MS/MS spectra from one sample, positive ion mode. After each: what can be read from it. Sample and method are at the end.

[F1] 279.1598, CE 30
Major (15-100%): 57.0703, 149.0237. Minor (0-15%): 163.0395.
Tentatively Dibutyl phthalate, CCCCOC(=O)c1ccccc1C(=O)OCCCC or a related isomer (C16H22O4, [M+H]+). Class: Benzene and substituted derivatives. RT 59 s.
Annotated peaks: 57.0703 = C4H9+; 149.0237 = C8H5O3+; 163.0395 = C9H7O3+
Possible structures for C16H22O4 [M+H]+ (probability): Dibutyl phthalate, CCCCOC(=O)c1ccccc1C(=O)OCCCC 55%; Diisobutyl phthalate, CC(C)COC(=O)c1ccccc1C(=O)OCC(C)C 11%; not listed 34%

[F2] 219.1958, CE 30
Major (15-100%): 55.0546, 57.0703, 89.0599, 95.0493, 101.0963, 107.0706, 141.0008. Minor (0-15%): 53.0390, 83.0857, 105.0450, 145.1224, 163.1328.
Tentatively 1-[2-(2-butoxyethoxy)ethoxy]butane, CCCCOCCOCCOCCCC (C12H26O3, [M+H]+). Class: Organooxygen compounds. RT 60 s.
Annotated peaks: 53.0390 = C4H5+; 55.0546 = C4H7+; 57.0703 = C4H9+; 83.0857 = C6H11+; 101.0963 = C6H13O+; 107.0706 = C4H11O3+; 145.1224 = C8H17O2+ (C4H10O lost); 163.1328 = C8H19O3+ (C4H8 lost)
Possible structures for C12H26O3 [M+H]+ (probability): 1-[2-(2-butoxyethoxy)ethoxy]butane, CCCCOCCOCCOCCCC 66%; not listed 34%

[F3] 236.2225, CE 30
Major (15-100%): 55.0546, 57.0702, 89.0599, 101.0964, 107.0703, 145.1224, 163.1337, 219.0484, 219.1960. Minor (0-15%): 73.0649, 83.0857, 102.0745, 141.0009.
[M+NH4]+ of C12H26O3, probably 1-[2-(2-butoxyethoxy)ethoxy]butane, CCCCOCCOCCOCCCC. Class: Organooxygen compounds. RT 60 s.
Annotated peaks: 55.0546 = C4H7+; 57.0702 = C4H9+; 73.0649 = C4H9O+; 83.0857 = C6H11+; 101.0964 = C6H13O+; 107.0703 = C4H11O3+; 163.1337 = C8H19O3+ (C4H11N lost); 219.1960 = C12H27O3+ (NH3 lost)
Possible structures for C12H26O3 [M+NH4]+ (probability): 1-[2-(2-butoxyethoxy)ethoxy]butane, CCCCOCCOCCOCCCC 78%; not listed 22%

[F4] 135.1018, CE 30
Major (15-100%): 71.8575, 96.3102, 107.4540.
The ion is C6H15O3+. This scan alone may not settle the call. Much of the strong signal is not assigned to this ion. RT 60 s.

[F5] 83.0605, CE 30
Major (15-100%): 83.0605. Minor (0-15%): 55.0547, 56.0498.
Ion C4H7N2+, likely [M+H]+ of C4H6N2; structure open. RT 62 s.
Annotated peaks: 56.0498 = C3H6N+ (HCN lost); 83.0605 = C4H7N2+ (precursor)
Possible structures for C4H6N2 [M+H]+ (probability): Fomepizole, Cc1cn[nH]c1 35%; 4-methylimidazole, Cc1cnc[nH]1 5%; N-methylpyrazole, Cn1cccn1 4%; 5-methyl-1H-pyrazole, Cc1ccn[nH]1 3%; 1-Methylimidazole, Cn1ccnc1 3%; not listed 50%

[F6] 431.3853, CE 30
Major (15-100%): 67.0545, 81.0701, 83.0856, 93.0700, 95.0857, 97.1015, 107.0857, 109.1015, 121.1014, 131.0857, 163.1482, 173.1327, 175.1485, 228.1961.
Ion formula probably C24H51N2O4+. This scan alone may not settle the call. RT 62 s.
Annotated peaks: 67.0545 = C5H7+; 81.0701 = C6H9+; 83.0856 = C6H11+; 93.0700 = C7H9+; 95.0857 = C7H11+; 97.1015 = C7H13+; 107.0857 = C8H11+; 109.1015 = C8H13+; 121.1014 = C9H13+; 131.0857 = C10H11+; 163.1482 = C12H19+; 173.1327 = C13H17+; 175.1485 = C13H19+; 228.1961 = C13H26NO2+

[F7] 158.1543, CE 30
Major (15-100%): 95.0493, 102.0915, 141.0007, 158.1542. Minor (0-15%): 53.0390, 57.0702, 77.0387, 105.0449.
Ion C9H20NO+, likely [M+H]+ of C9H19NO; structure open. RT 62 s.

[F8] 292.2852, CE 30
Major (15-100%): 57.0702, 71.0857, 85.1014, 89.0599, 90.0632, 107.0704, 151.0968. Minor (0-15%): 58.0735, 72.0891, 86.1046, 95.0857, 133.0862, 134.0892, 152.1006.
Tentatively 2-(2-dodecoxyethoxy)ethanol, CCCCCCCCCCCCOCCOCCO or a related isomer (C16H34O3, [M+NH4]+). Class: Organooxygen compounds. RT 63 s.
Annotated peaks: 57.0702 = C4H9+; 71.0857 = C5H11+; 85.1014 = C6H13+; 95.0857 = C7H11+; 107.0704 = C4H11O3+
Possible structures for C16H34O3 [M+NH4]+ (probability): 2-(2-dodecoxyethoxy)ethanol, CCCCCCCCCCCCOCCOCCO 67%; not listed 33%

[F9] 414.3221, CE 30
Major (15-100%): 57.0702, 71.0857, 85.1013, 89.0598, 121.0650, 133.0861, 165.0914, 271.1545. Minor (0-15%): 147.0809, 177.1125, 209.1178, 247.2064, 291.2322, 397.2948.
Ion C23H44NO5+, likely [M+NH4]+ of C23H40O5; structure open. RT 63 s.
Annotated peaks: 57.0702 = C4H9+; 71.0857 = C5H11+; 85.1013 = C6H13+; 121.0650 = C8H9O+; 147.0809 = C10H11O+; 165.0914 = C10H13O2+; 209.1178 = C12H17O3+; 271.1545 = C14H23O5+; 397.2948 = C23H41O5+ (NH3 lost)
Possible structures for C23H40O5 [M+NH4]+ (probability): CCCCCCC(C)(C)c1ccc(OCCOCCOCCOCCO)cc1 30%; not listed 70%

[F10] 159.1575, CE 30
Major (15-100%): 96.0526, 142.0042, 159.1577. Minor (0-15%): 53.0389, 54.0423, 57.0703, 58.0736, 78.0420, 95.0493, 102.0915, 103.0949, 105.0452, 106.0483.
Ion formula probably C9H20NO+. What was isolated is the M+1 isotope of that ion. RT 63 s.

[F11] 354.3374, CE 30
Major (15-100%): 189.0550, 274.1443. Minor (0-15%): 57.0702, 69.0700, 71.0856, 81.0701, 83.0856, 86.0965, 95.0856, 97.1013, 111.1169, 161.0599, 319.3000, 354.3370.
The ion is C22H44NO2+. This scan alone may not settle the call. Much of the strong signal is not assigned to this ion. RT 64 s.

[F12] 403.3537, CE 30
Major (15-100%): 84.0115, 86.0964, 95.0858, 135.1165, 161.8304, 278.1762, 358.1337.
Small ions: 95.0858 C7H11+, 86.0964 C5H12N+. Often a marker: 86.0964 (leucine or isoleucine immonium); isomers are possible. RT 64 s.

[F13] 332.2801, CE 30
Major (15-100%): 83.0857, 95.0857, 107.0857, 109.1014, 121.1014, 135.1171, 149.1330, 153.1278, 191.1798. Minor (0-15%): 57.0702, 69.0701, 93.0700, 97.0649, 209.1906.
Ion C18H38NO4+, likely [M+NH4]+ of C18H34O4; structure open. RT 64 s.
Annotated peaks: 57.0702 = C4H9+; 69.0701 = C5H9+; 83.0857 = C6H11+; 93.0700 = C7H9+; 95.0857 = C7H11+; 97.0649 = C6H9O+; 107.0857 = C8H11+; 109.1014 = C8H13+; 121.1014 = C9H13+; 135.1171 = C10H15+; 149.1330 = C11H17+; 153.1278 = C10H17O+
Possible structures for C18H34O4 [M+NH4]+ (probability): CC(C)CC(C)(C#CC(C)(CC(C)C)OCCO)OCCO 29%; not listed 71%

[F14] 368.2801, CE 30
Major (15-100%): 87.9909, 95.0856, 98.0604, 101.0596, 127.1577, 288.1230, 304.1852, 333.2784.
Ion formula probably C21H38NO4+. RT 64 s.
Annotated peaks: 95.0856 = C7H11+; 98.0604 = C5H8NO+; 101.0596 = C5H9O2+

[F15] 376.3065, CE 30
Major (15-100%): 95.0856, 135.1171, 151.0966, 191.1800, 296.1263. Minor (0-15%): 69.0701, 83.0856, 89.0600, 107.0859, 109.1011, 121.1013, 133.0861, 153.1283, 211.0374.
Ion C20H42NO5+, likely [M+NH4]+ of C20H38O5; structure open. This scan alone may not settle the call. RT 65 s.
Annotated peaks: 69.0701 = C5H9+; 83.0856 = C6H11+; 95.0856 = C7H11+; 107.0859 = C8H11+; 109.1011 = C8H13+; 121.1013 = C9H13+; 135.1171 = C10H15+; 151.0966 = C6H15O4+; 153.1283 = C10H17O+; 191.1800 = C14H23+

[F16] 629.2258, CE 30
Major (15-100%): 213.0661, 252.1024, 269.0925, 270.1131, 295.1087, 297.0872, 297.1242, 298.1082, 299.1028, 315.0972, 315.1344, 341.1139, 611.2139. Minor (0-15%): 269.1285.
Neutral losses: H2O to 611.2139. Formula candidates: C30H37ClF3N2O7+ 0.82. Top candidate: [M+H]+ of C30H36ClF3N2O7. Assuming C30H37ClF3N2O7+: peaks explained: 611.2139 C30H35ClF3N2O6+, 298.1082 C17H16NO4+, 270.1131 C16H16NO3+, 252.1024 C16H14NO2+. RT 66 s.

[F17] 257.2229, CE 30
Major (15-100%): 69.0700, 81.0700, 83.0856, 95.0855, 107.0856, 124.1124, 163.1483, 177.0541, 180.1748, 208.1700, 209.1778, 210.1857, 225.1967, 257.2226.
Ion formula probably C14H29N2O2+. This spectrum alone may not be enough to confirm it. RT 67 s.
Annotated peaks: 69.0700 = C5H9+; 81.0700 = C6H9+; 83.0856 = C6H11+; 95.0855 = C7H11+; 107.0856 = C8H11+; 124.1124 = C8H14N+; 163.1483 = C12H19+ (C2H10N2O2 lost); 180.1748 = C12H22N+ (C2H7NO2 lost); 208.1700 = C13H22NO+ (CH7NO lost); 210.1857 = C13H24NO+ (CH5NO lost); 225.1967 = C13H25N2O+ (CH4O lost); 257.2226 = C14H29N2O2+ (precursor)
Possible structures (probability): tetradecanediamide, NC(=O)CCCCCCCCCCCCC(N)=O as [M+H]+ 32%; 13-cyanotridecanoic acid, N#CCCCCCCCCCCCCC(=O)O as [M+NH4]+ 5%; not listed 63%

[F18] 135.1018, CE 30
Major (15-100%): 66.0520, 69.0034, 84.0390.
Ion formula probably C6H15O3+. Much of the strong signal is not assigned to this ion. RT 67 s.

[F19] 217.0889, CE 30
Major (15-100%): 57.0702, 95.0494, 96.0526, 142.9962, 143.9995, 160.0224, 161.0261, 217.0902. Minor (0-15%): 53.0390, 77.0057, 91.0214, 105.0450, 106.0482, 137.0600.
Reads as magnesium adduct ion (MgC4H16N3O4Na+). RT 67 s.

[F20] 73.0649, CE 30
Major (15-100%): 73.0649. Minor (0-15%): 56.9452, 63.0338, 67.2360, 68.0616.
Ion formula probably C4H9O+. May be an in-source fragment. RT 68 s.

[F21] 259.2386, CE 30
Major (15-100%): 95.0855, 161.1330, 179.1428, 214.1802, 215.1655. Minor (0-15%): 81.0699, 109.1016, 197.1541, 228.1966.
Ion formula probably C14H31N2O2+. This scan alone may not settle the call. RT 69 s.
Annotated peaks: 81.0699 = C6H9+; 95.0855 = C7H11+; 109.1016 = C8H13+; 214.1802 = C12H24NO2+ (C2H7N lost); 228.1966 = C13H26NO2+ (CH5N lost)

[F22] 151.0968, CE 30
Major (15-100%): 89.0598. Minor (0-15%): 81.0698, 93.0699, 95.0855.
[M+H]+ of C6H14O4, probably Triethylene glycol, OCCOCCOCCO. Class: Organooxygen compounds. RT 70 s.
Annotated peaks: 89.0598 = C4H9O2+ (C2H6O2 lost)
Possible structures for C6H14O4 [M+H]+ (probability): Triethylene glycol, OCCOCCOCCO 77%; not listed 23%

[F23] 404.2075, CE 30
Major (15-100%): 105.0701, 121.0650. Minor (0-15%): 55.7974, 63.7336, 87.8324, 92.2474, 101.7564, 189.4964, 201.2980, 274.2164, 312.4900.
The ion is C22H30NO6+. RT 70 s.
Annotated peaks: 105.0701 = C8H9+; 121.0650 = C8H9O+; 274.2164 = C18H28NO+

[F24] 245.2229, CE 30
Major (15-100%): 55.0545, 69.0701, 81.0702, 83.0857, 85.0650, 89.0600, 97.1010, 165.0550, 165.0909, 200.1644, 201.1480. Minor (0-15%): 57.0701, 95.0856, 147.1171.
Ion formula probably C13H29N2O2+. RT 70 s.
Annotated peaks: 55.0545 = C4H7+; 57.0701 = C4H9+; 69.0701 = C5H9+; 81.0702 = C6H9+; 83.0857 = C6H11+; 85.0650 = C5H9O+; 95.0856 = C7H11+; 97.1010 = C7H13+; 200.1644 = C11H22NO2+ (C2H7N lost)

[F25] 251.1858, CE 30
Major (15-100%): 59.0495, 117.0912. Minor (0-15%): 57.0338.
Tentatively Tetrapropylene glycol, CC(O)COC(C)COC(C)COC(C)CO (C12H26O5, [M+H]+). Class: Organooxygen compounds. RT 71 s.
Annotated peaks: 57.0338 = C3H5O+; 59.0495 = C3H7O+; 117.0912 = C6H13O2+
Possible structures for C12H26O5 [M+H]+ (probability): Tetrapropylene glycol, CC(O)COC(C)COC(C)COC(C)CO 53%; CC(O)COCC(C)OC(C)COCC(C)O 7%; 1-[2-[2-(2-hydroxypropoxy)propoxy]propoxy]propan-2-ol, CC(O)COCC(C)OCC(C)OCC(C)O 6%; 3-[3-[3-(3-hydroxypropoxy)propoxy]propoxy]propan-1-ol, OCCCOCCCOCCCOCCCO 4%; not listed 30%

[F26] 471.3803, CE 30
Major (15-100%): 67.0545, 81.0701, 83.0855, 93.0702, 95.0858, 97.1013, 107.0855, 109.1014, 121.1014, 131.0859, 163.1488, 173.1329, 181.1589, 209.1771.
Formula candidates: C26H51N2O5+ 0.84. Assuming C26H51N2O5+: peaks explained: 181.1589 C12H21O+, 173.1329 C13H17+, 163.1488 C12H19+, 131.0859 C10H11+, 121.1014 C9H13+, 109.1014 C8H13+, 107.0855 C8H11+, 97.1013 C7H13+, 95.0858 C7H11+, 93.0702 C7H9+, 83.0855 C6H11+, 81.0701 C6H9+, 67.0545 C5H7+. RT 73 s.

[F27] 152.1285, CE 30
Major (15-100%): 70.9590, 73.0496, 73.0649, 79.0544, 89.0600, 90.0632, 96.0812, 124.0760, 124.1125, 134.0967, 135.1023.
[M+NH4]+ of C6H14O3, probably 2-(2-Ethoxyethoxy)ethanol, CCOCCOCCO. RT 73 s.

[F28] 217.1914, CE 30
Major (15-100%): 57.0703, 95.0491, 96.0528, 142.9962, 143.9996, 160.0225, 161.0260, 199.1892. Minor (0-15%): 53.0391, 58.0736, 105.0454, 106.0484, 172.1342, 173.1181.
The ion is C11H25N2O2+. This ion alone may not settle the call. Much of the strong signal is not assigned to this ion. RT 73 s.

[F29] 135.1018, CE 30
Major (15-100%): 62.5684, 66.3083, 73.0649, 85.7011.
Tentatively 2-(2-Ethoxyethoxy)ethanol, CCOCCOCCO (C6H14O3, [M+H]+). Class: Organooxygen compounds. This scan alone may not settle the call. RT 74 s.
Annotated peaks: 73.0649 = C4H9O+ (C2H6O2 lost)
Possible structures for C6H14O3 [M+H]+ (probability): 2-(2-Ethoxyethoxy)ethanol, CCOCCOCCO 54%; not listed 46%

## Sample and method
Source: Homo sapiens
Instrument: Thermo Q Exactive Plus Orbitrap
Method: HILIC, positive mode
Material: jejunum lumen supernatant
Time: time point 16
Run details: factor: Time point 16
Title: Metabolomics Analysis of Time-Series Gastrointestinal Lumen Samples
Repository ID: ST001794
